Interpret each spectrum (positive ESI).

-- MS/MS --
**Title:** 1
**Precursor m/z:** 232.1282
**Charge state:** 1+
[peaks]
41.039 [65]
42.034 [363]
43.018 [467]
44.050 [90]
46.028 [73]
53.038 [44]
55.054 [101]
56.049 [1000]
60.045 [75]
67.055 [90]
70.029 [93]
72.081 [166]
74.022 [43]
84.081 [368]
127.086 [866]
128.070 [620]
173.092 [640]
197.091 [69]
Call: Tentatively N-acetylhomocitrulline, CC(=O)NC(CCCCNC(N)=O)C(=O)O or a related isomer (C9H17N3O4, [M+H]+). Likely class: Carboxylic acids and derivatives. Observed at 4.8 min. Energy setting: 20.
Ranked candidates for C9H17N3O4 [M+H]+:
- N-acetylhomocitrulline, CC(=O)NC(CCCCNC(N)=O)C(=O)O (0.41)
- CC(=O)NC(=O)NCCCCC(N)C(=O)O (in silico) (0.04)
- not listed (0.55)
Peak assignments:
- 41.039 = C3H5+
- 42.034 = C2H4N+
- 43.018 = C2H3O+
- 44.050 = C2H6N+
- 46.028 = CH4NO+
- 53.038 = C4H5+
- 55.054 = C4H7+
- 56.049 = C3H6N+
- 60.045 = C2H6NO+
- 67.055 = C5H7+
- 70.029 = C3H4NO+
- 72.081 = C4H10N+
- 84.081 = C5H10N+
- 127.086 = C6H11N2O+
- 128.070 = C6H10NO2+
- 173.092 = C7H13N2O3+ (loss of C2H5NO)
- 197.091 = C9H13N2O3+ (loss of H2O + NH3)

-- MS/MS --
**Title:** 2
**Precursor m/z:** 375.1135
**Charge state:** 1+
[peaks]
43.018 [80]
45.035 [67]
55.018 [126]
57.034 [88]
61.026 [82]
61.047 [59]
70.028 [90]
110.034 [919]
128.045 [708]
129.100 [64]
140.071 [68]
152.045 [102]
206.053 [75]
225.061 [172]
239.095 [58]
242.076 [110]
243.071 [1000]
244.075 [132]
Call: Tentatively Nc1c(C(=O)NC(CC(=O)O)C(=O)O)ncn1C1OC(CO)C(O)C1O (C13H18N4O9, [M+H]+). Likely class: Purine nucleosides. Observed at 4.8 min. Energy setting: 20.
Ranked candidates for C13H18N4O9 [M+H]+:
- Nc1c(C(=O)NC(CC(=O)O)C(=O)O)ncn1C1OC(CO)C(O)C1O (0.68)
- not listed (0.32)
Peak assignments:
- 43.018 = C2H3O+
- 55.018 = C3H3O+
- 57.034 = C3H5O+
- 70.028 = C3H4NO+
- 110.034 = C4H4N3O+
- 128.045 = C4H6N3O2+
- 140.071 = C7H10NO2+
- 152.045 = C6H6N3O2+
- 225.061 = C8H9N4O4+
- 242.076 = C9H12N3O5+
- 243.071 = C8H11N4O5+

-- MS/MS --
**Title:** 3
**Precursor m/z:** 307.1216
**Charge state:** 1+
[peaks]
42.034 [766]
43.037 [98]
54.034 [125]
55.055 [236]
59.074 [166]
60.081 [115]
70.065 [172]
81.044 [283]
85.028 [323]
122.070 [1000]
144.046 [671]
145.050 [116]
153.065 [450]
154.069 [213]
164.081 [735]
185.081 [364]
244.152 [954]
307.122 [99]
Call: Tentative composition C14H19N4O2S+. This scan alone may not settle the call. Observed at 4.7 min. Energy setting: 20.
Ranked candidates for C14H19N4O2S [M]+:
- CC(=O)OCCc1sc[n+](Cc2cnc(C)nc2N)c1C (0.16)
- CC(=O)Nc1ccc(C[n+]2csc(CCO)c2C)c(N)n1 (0.03)
- not listed (0.81)
Peak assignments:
- 42.034 = C2H4N+
- 54.034 = C3H4N+
- 55.055 = C4H7+
- 60.081 = C3H10N+
- 70.065 = C4H8N+
- 81.044 = C4H5N2+
- 85.028 = C4H5O2+
- 122.070 = C6H8N3+
- 144.046 = C6H10NOS+
- 153.065 = C7H9N2O2+
- 164.081 = C8H10N3O+
- 185.081 = C10H9N4+
- 307.122 = C14H19N4O2S+ (precursor)

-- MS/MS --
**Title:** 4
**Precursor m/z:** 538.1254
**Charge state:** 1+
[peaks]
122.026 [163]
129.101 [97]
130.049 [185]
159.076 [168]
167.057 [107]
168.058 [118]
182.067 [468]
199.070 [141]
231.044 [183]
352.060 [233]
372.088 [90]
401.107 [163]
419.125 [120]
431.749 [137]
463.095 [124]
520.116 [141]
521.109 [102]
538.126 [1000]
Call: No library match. Ranked ion formulas (unconfirmed): C21H19F3N7O7+ (87% of fragment height); C24H18F2N7O6+ (87% of fragment height). Mass differences fit H2O to 520.116, C2H5NO2 to 463.095. Small ions: 159.076 C6H11N2O3+. Observed at 4.9 min. Energy setting: 20.

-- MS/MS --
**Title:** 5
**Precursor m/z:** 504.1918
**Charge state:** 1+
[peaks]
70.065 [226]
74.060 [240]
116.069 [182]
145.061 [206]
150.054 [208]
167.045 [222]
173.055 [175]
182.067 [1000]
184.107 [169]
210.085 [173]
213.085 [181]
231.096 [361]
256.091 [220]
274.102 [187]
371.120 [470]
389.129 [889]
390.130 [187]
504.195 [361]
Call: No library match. No formula scored well. Small ions: 173.055 C6H9N2O4+, 74.060 C3H8NO+, 70.065 C4H8N+. Observed at 4.8 min. Energy setting: 20.

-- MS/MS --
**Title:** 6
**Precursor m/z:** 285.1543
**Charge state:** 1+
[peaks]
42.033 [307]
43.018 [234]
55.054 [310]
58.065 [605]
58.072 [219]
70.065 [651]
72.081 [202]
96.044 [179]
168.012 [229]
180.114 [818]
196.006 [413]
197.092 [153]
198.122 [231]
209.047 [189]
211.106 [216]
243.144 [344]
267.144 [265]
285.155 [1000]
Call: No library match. Ranked ion formulas (unconfirmed): C12H21N4O4+ (76% of fragment height). If right, neutral C12H20N4O4, [M+H]+. Assuming C12H21N4O4+: fragments: 267.144 C12H19N4O3+, 243.144 C10H19N4O3+, 211.106 C10H15N2O3+, 198.122 C9H16N3O2+, 197.092 C9H13N2O3+, 96.044 C5H6NO+, 72.081 C4H10N+, 70.065 C4H8N+, 58.065 C3H8N+, 55.054 C4H7+, 43.018 C2H3O+, 42.033 C2H4N+. Mass differences fit H2O to 267.144, C2H2O to 243.144. Observed at 4.9 min. Energy setting: 20.

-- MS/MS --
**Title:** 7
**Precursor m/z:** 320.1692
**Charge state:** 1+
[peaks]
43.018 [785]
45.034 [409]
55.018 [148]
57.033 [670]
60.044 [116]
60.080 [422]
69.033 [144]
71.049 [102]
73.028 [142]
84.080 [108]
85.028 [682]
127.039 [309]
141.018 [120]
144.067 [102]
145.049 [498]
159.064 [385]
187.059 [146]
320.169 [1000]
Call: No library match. Ranked ion formulas (unconfirmed): C14H26NO7+ (86% of fragment height). Assuming C14H26NO7+: peaks explained: 187.059 C8H11O5+, 159.064 C7H11O4+, 145.049 C6H9O4+, 141.018 C6H5O4+, 127.039 C6H7O3+, 85.028 C4H5O2+, 73.028 C3H5O2+, 71.049 C4H7O+, 69.033 C4H5O+, 57.033 C3H5O+, 55.018 C3H3O+, 45.034 C2H5O+, 43.018 C2H3O+. Observed at 4.7 min. Energy setting: 20.

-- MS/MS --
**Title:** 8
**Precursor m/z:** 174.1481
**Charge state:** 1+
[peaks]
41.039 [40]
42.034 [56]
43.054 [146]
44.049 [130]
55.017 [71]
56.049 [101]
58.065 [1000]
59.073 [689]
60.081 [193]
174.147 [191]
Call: Likely formula C9H19NO2 ([M+H]+, ion C9H20NO2+). Likely class: Carboxylic acids and derivatives. Observed at 4.8 min. Energy setting: 20.
Ranked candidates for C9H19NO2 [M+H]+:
- [(1S)-1-carboxy-3-methylbutyl]-trimethylazanium, CC(C)CC(C(=O)[O-])[N+](C)(C)C (0.25)
- 1-carboxypentyl(trimethyl)azanium, CCCCC(C(=O)[O-])[N+](C)(C)C (in silico) (0.03)
- not listed (0.72)
Peak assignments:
- 42.034 = C2H4N+
- 43.054 = C3H7+
- 44.049 = C2H6N+
- 55.017 = C3H3O+
- 56.049 = C3H6N+
- 58.065 = C3H8N+
- 60.081 = C3H10N+
- 174.147 = C9H20NO2+ (precursor)

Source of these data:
Sample origin: Homo sapiens
Instrument: Bruker TIMS tof MS
Material: urine
Extract: FASP residue (concentrate)
This injection: chromatography: Reversed phase; Bruker Intensity Solo 1.8 C18-2 (2.1 × 100 mm 1.8 μm 90 Å)
Data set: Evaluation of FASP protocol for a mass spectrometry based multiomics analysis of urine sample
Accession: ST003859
